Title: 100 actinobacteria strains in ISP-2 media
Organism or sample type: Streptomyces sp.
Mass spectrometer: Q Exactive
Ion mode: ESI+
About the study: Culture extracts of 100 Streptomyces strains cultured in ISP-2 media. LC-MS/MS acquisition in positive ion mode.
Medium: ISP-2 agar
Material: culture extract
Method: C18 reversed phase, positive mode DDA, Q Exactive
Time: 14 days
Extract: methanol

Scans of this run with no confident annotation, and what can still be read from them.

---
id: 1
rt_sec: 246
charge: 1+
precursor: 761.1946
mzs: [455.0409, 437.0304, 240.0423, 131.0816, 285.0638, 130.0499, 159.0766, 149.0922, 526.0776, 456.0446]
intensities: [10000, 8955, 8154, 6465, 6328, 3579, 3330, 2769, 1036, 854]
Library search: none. Formula: undetermined. Small ions: 159.0766 C6H11N2O3+, 131.0816 C5H11N2O2+, 130.0499 C5H8NO3+.

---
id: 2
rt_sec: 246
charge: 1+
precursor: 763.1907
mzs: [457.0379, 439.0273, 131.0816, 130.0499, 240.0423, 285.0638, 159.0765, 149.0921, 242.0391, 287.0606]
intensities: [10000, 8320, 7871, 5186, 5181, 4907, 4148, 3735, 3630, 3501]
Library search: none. Formula: undetermined. Small ions: 159.0765 C6H11N2O3+, 131.0816 C5H11N2O2+, 130.0499 C5H8NO3+.

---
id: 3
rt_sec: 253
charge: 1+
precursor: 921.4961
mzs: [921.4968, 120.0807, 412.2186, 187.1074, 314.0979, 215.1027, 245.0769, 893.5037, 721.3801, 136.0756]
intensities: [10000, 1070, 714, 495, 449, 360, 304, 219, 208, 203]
Likely formula C23H35N3O6 ([2M+Na]+, ion C46H70N6NaO12+). This ion alone may not settle the call.

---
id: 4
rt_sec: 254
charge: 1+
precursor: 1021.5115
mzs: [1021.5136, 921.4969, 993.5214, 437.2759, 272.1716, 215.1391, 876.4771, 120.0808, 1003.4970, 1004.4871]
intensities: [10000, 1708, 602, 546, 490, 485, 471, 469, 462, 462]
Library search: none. Formula: undetermined. Precursor loses NH3 to 1004.4871. Small ions: 120.0808 C8H10N+. Often a marker: 120.0808 (phenylalanine immonium); isomers are possible.

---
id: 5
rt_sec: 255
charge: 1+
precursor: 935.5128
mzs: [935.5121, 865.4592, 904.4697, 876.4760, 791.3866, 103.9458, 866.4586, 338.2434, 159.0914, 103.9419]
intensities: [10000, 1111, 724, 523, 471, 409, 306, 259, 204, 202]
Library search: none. Formula: undetermined. Precursor loses CH5N to 904.4697. Small ions: 159.0914 C10H11N2+. Often a marker: 159.0914 (tryptophan immonium); isomers are possible.

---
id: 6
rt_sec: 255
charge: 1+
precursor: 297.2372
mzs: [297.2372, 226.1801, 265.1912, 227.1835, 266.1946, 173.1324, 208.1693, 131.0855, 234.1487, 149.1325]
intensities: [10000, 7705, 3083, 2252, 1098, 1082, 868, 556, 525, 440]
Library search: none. Formula: undetermined. Small ions: 149.1325 C11H17+.

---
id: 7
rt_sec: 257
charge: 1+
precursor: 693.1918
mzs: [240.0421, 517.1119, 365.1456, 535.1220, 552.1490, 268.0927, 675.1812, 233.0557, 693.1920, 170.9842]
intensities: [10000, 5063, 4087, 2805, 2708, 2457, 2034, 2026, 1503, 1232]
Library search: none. Formula: undetermined. Precursor loses H2O to 675.1812.

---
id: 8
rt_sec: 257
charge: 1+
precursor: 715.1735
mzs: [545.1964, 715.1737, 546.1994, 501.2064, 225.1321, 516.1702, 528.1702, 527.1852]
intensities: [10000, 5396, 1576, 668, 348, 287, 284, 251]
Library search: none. Formula candidates: C34H32N2NaO14+ 0.13.
